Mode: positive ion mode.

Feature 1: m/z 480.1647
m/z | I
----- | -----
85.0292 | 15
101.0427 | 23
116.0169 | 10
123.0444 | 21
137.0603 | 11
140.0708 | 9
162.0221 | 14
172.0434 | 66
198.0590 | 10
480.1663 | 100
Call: Small ions: 123.0444 C7H7O2+, 85.0292 C4H5O2+. No confident formula. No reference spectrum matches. Observed at 3.0 min.

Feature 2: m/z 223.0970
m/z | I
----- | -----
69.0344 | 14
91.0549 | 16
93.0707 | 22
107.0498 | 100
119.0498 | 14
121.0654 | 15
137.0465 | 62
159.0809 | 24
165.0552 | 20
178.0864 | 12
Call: Ion C12H15O4+, likely [M+H]+ of C12H14O4; structure open. (p = 0.83). Observed at 3.0 min.
Peaks: 69.0344 C4H5O+; 91.0549 C7H7+; 93.0707 C7H9+; 107.0498 C7H7O+; 119.0498 C8H7O+; 121.0654 C8H9O+; 159.0809 C11H11O+ (CH2O2 + H2O lost); 165.0552 C9H9O3+ (C3H6O lost)

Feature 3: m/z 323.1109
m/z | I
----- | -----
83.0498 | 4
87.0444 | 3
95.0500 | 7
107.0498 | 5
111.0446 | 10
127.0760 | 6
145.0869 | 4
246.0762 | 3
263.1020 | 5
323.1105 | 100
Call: Small ions: 145.0869 C7H13O3+, 127.0760 C7H11O2+, 111.0446 C6H7O2+, 107.0498 C7H7O+, 95.0500 C6H7O+, 87.0444 C4H7O2+, 83.0498 C5H7O+. No confident formula. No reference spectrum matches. Observed at 3.0 min.

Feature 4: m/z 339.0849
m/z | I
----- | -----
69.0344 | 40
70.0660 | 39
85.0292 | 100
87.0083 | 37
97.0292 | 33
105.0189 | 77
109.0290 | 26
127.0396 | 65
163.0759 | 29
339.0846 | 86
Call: Small ions: 127.0396 C6H7O3+, 109.0290 C6H5O2+, 105.0189 C3H5O4+, 97.0292 C5H5O2+, 87.0083 C3H3O3+, 85.0292 C4H5O2+. No confident formula. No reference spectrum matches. Observed at 3.1 min.

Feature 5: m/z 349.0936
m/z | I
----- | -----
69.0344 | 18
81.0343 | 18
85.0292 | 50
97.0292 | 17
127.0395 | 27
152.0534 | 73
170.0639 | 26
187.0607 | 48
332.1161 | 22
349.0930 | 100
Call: Small ions: 127.0395 C6H7O3+, 97.0292 C5H5O2+, 85.0292 C4H5O2+, 81.0343 C5H5O+. No confident formula. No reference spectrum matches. Observed at 3.1 min.

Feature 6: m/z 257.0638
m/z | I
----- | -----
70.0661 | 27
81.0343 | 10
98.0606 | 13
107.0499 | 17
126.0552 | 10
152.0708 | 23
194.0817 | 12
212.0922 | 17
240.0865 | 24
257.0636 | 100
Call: Small ions: 107.0499 C7H7O+, 98.0606 C5H8NO+, 81.0343 C5H5O+. No confident formula. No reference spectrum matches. Observed at 3.1 min.

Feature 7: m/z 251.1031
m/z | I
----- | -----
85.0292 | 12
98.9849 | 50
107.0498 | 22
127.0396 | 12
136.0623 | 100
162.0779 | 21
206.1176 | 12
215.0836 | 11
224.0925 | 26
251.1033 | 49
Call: The ion is C12H15N2O4+. This ion alone may not settle the call. Observed at 3.1 min.

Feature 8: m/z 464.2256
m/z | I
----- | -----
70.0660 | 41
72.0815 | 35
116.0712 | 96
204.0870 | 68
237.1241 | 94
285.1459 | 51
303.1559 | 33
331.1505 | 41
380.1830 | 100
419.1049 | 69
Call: Ion C19H34N3O10+, likely [M+H]+ of C19H33N3O10; structure open. (p = 0.75). Observed at 3.1 min.
Candidates for C19H33N3O10 [M+H]+, with the chance of each: CC(C)C(NC(=O)C(CO)NCC(=O)C(O)C(O)C(O)CO)C(=O)N1CCCC1C(=O)O (in silico) (0.10); none of these (0.90)
Peaks: 70.0660 C4H8N+; 72.0815 C4H10N+; 116.0712 C5H10NO2+; 204.0870 C8H14NO5+; 237.1241 C12H17N2O3+; 285.1459 C13H21N2O5+; 303.1559 C13H23N2O6+; 380.1830 C18H26N3O6+ (CH8O4 lost)

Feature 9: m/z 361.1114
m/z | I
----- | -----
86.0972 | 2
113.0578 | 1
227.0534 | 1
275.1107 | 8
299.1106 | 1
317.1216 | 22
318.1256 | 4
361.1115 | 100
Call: Neutral losses: CO2 to 317.1216, C3H2O3 to 275.1107. Small ions: 86.0972 C5H12N+. No confident formula. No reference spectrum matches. Observed at 3.1 min.

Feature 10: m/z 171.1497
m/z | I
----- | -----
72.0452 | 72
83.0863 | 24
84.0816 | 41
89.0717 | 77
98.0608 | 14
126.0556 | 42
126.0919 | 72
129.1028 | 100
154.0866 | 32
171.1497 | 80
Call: Ion C9H19N2O+, likely [M+H]+ of C9H18N2O; structure open. (p = 0.81). Observed at 3.1 min.
Peaks: 72.0452 C3H6NO+ (C6H13N lost); 83.0863 C6H11+ (C3H8N2O lost); 84.0816 C5H10N+ (C4H9NO lost); 89.0717 C3H9N2O+ (C6H10 lost); 98.0608 C5H8NO+ (C4H11N lost); 126.0919 C7H12NO+ (C2H7N lost); 129.1028 C6H13N2O+ (C3H6 lost); 171.1497 precursor

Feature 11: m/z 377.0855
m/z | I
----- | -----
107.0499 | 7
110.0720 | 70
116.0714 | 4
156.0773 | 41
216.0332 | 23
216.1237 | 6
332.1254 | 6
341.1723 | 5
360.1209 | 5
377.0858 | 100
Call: The ion is C13H22KO10+. This ion alone may not settle the call. Observed at 3.1 min.

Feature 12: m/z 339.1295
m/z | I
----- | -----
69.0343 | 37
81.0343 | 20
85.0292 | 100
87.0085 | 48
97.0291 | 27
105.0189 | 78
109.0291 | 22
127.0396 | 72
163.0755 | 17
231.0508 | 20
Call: Small ions: 127.0396 C6H7O3+, 109.0291 C6H5O2+, 105.0189 C3H5O4+, 97.0291 C5H5O2+, 87.0085 C3H3O3+, 85.0292 C4H5O2+, 81.0343 C5H5O+, 69.0343 C4H5O+. No confident formula. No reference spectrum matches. Observed at 3.1 min.

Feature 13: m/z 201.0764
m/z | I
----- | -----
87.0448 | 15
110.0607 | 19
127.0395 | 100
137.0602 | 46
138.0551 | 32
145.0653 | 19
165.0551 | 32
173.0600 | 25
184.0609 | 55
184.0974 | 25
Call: Neutral losses: 2 H2O to 165.0551, CH2O2 + H2O to 137.0602. Small ions: 127.0395 C6H7O3+, 110.0607 C6H8NO+, 87.0448 C4H7O2+. No confident formula. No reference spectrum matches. Observed at 3.1 min.

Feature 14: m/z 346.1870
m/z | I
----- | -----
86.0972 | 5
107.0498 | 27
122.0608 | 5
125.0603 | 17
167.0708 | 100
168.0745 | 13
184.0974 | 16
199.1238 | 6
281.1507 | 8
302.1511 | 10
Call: Ion C16H28NO7+, likely [M+NH4]+ of C16H24O7; structure open. (p = 0.74). Observed at 3.1 min.
Peaks: 107.0498 C7H7O+; 125.0603 C7H9O2+; 167.0708 C9H11O3+; 184.0974 C9H14NO3+

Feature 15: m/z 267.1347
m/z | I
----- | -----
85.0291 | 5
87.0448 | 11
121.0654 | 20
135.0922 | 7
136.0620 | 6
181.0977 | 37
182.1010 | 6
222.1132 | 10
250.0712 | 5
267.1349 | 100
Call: Ion formula probably C13H19N2O4+. (p = 0.65). Observed at 3.1 min.
Peaks: 85.0291 C4H5O2+; 87.0448 C4H7O2+; 121.0654 C8H9O+; 135.0922 C8H11N2+; 136.0620 C4H10NO4+; 181.0977 C9H13N2O2+ (C4H6O2 lost); 222.1132 C12H16NO3+ (CH3NO lost); 267.1349 precursor

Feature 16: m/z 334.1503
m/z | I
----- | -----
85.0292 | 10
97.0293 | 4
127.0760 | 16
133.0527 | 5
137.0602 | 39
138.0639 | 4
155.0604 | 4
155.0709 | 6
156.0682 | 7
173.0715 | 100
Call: Ion C14H24NO8+, likely [M+NH4]+ of C14H20O8; structure open. Some main peaks are unassigned, so the spectrum may be mixed. Observed at 3.1 min.

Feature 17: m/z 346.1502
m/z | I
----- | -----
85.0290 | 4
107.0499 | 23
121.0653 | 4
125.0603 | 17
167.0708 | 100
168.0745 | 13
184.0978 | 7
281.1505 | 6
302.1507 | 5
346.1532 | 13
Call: Ion C15H24NO8+, likely [M+NH4]+ of C15H20O8; structure open. (p = 0.75). Observed at 3.1 min.
Peaks: 107.0499 C7H7O+; 121.0653 C8H9O+; 125.0603 C7H9O2+; 167.0708 C9H11O3+; 184.0978 C9H14NO3+; 346.1532 precursor

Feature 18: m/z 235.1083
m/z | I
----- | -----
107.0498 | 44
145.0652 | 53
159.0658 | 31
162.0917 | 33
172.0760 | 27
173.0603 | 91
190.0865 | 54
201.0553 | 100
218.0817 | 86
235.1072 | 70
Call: Neutral losses: NH3 to 218.0817, CH3NO to 190.0865. Ranked ion formulas (unconfirmed): C12H15N2O3+ (48% of fragment height). If right, neutral C12H14N2O3, [M+H]+. Under C12H15N2O3+: fragment formulas: 218.0817 C12H12NO3+, 190.0865 C11H12NO2+, 173.0603 C11H9O2+, 172.0760 C11H10NO+, 162.0917 C10H12NO+, 145.0652 C10H9O+, 107.0498 C7H7O+. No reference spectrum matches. Observed at 3.1 min.

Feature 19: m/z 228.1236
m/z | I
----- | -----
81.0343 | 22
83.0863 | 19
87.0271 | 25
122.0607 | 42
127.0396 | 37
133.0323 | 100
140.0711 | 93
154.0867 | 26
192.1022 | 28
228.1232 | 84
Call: Ion formula probably C11H18NO4+. (p = 0.59). Observed at 3.1 min.
Peaks: 81.0343 C5H5O+; 83.0863 C6H11+; 122.0607 C7H8NO+; 127.0396 C6H7O3+; 140.0711 C7H10NO2+ (C4H8O2 lost); 154.0867 C8H12NO2+ (C3H6O2 lost); 192.1022 C11H14NO2+ (2 H2O lost); 228.1232 precursor

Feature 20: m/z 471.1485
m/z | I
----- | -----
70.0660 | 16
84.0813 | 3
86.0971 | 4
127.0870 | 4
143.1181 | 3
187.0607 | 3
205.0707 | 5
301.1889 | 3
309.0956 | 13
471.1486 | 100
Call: Neutral losses: C6H10O5 to 309.0956. Small ions: 127.0870 C6H11N2O+, 86.0971 C5H12N+, 84.0813 C5H10N+, 70.0660 C4H8N+. No confident formula. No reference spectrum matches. Observed at 3.1 min.

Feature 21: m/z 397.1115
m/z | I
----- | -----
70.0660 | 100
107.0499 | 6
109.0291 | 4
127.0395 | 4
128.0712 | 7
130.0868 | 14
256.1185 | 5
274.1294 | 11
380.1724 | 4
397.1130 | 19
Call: Small ions: 130.0868 C6H12NO2+, 128.0712 C6H10NO2+, 107.0499 C7H7O+, 70.0660 C4H8N+. No confident formula. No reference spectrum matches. Observed at 3.2 min.

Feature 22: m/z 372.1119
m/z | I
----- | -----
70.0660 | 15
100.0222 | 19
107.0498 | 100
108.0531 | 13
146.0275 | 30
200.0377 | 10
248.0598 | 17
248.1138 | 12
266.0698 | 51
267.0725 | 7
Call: Ion formula probably C16H22NO7S+. (p = 0.59). Observed at 3.2 min.
Peaks: 70.0660 C4H8N+; 100.0222 C4H6NS+; 107.0498 C7H7O+; 146.0275 C5H8NO2S+; 248.0598 C9H14NO5S+; 248.1138 C10H18NO6+

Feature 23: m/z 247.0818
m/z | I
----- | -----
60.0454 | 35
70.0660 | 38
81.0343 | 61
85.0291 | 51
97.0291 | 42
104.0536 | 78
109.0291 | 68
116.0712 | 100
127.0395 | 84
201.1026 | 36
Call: Neutral losses: C6H10O5 to 85.0291. Small ions: 127.0395 C6H7O3+, 116.0712 C5H10NO2+, 109.0291 C6H5O2+, 97.0291 C5H5O2+, 85.0291 C4H5O2+, 81.0343 C5H5O+. No confident formula. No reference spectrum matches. Observed at 3.2 min.

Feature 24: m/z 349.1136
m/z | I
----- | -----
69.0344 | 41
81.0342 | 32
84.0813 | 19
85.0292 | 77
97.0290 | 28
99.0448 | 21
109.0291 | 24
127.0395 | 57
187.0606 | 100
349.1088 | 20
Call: Neutral losses: C6H10O5 to 187.0606. Small ions: 127.0395 C6H7O3+, 109.0291 C6H5O2+, 99.0448 C5H7O2+, 97.0290 C5H5O2+, 85.0292 C4H5O2+, 84.0813 C5H10N+, 81.0342 C5H5O+, 69.0344 C4H5O+. No confident formula. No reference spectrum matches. Observed at 3.2 min.

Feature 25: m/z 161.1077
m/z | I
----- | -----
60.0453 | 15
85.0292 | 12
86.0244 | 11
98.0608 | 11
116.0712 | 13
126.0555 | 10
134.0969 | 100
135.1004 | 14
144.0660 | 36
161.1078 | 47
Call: Ion formula probably C10H13N2+. Observed at 3.2 min.

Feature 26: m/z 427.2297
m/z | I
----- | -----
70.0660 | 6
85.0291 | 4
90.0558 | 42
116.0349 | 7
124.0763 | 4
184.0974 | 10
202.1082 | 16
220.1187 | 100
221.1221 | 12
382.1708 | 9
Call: Small ions: 116.0349 C4H6NO3+, 90.0558 C3H8NO2+. Ranked ion formulas (unconfirmed): C17H35N2O10+ (72% of fragment height). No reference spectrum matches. Observed at 3.2 min.

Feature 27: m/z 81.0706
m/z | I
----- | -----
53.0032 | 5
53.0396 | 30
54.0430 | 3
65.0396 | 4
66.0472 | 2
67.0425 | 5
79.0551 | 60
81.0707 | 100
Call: Neutral losses: C2H4 to 53.0396. Small ions: 79.0551 C6H7+. No confident formula. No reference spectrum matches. Observed at 3.2 min.

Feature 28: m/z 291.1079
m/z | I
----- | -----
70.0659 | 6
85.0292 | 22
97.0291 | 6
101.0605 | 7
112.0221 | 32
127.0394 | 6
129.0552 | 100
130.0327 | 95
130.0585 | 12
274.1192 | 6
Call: [M+H]+ of C12H18O8; a weak lead is 2,5-dimethyl-4-hydroxy-3(2H)-furanone beta-glucopyranoside, CC1=C(OC2OC(CO)C(O)C(O)C2O)C(=O)C(C)O1 or something close to it. Some main peaks are unassigned, so the spectrum may be mixed. Observed at 3.2 min.

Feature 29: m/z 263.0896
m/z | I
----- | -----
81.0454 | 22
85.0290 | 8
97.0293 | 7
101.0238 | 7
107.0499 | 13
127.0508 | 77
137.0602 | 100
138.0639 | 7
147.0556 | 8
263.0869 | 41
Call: Small ions: 127.0508 C5H7N2O2+, 107.0499 C7H7O+, 101.0238 C4H5O3+, 97.0293 C5H5O2+, 85.0290 C4H5O2+, 81.0454 C4H5N2+. Ranked ion formulas (unconfirmed): C10H11N6O3+ (79% of fragment height). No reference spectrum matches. Observed at 3.2 min.

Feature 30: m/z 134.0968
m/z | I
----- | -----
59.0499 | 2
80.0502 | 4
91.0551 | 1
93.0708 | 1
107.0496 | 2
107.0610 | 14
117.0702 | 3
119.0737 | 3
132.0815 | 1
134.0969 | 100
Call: The ion is C9H12N+. Observed at 3.2 min.

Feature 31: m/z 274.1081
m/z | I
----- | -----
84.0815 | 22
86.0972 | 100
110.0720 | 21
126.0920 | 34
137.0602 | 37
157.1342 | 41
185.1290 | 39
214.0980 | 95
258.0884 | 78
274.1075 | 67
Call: Ion formula probably C15H16NO4+. This ion alone may not settle the call. Observed at 3.2 min.

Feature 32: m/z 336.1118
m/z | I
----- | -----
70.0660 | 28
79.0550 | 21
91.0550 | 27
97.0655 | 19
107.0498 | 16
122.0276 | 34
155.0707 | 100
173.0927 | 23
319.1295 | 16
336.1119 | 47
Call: Ion C13H22NO7S+, likely [M+H]+ of C13H21NO7S; structure open. (p = 0.84). Observed at 3.2 min.
Peaks: 70.0660 C4H8N+; 79.0550 C6H7+; 91.0550 C7H7+; 97.0655 C6H9O+; 107.0498 C7H7O+; 122.0276 C3H8NO2S+; 155.0707 C8H11O3+; 336.1119 precursor

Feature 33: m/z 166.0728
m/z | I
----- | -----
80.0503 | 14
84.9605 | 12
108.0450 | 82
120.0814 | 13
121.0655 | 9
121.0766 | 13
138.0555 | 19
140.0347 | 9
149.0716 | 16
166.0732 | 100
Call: Ion C6H8N5O+, likely [M+H]+ of C6H7N5O; structure open. Observed at 3.2 min.

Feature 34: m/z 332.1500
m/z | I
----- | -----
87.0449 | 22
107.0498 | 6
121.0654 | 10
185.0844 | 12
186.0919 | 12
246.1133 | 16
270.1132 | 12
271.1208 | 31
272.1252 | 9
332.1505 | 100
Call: Neutral losses: C6H10O4 to 186.0919. Small ions: 121.0654 C8H9O+, 107.0498 C7H7O+, 87.0449 C4H7O2+. No confident formula. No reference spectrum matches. Observed at 3.2 min.

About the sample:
Sample origin: Cyrtopodium glutiniferum
Mass spectrometer: Q Exactive Plus
Study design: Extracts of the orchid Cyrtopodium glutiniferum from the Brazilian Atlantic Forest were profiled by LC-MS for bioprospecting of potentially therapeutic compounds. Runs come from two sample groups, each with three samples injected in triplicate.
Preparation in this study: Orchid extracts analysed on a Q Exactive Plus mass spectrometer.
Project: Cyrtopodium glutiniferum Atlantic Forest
